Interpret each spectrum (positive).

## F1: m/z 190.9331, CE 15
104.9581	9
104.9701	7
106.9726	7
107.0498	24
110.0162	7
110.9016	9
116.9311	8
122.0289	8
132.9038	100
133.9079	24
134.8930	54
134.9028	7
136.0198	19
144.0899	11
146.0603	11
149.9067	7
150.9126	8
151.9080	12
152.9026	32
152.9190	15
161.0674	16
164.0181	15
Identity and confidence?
Likely inorganic or metal-containing ion. This scan alone may not settle the call. Estimated probability 0.74. Retention time: 6.6 min.

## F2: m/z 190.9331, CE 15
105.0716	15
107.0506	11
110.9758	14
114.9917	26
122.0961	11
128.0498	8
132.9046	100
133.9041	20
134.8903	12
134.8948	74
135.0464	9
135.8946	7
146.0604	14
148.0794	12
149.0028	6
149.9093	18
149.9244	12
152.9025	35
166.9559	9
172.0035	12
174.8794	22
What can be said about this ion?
Likely inorganic or metal-containing ion. This scan alone may not settle the call. Estimated probability 0.69. Retention time: 7.0 min.

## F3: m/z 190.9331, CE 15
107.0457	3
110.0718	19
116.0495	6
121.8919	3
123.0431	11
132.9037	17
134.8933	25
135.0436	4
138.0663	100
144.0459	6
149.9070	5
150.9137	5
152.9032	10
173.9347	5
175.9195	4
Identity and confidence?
Likely inorganic or metal-containing ion. This scan alone may not settle the call. Estimated probability 0.66. Retention time: 6.0 min.

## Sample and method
Acquired on: Waters SYNAPT G2-S
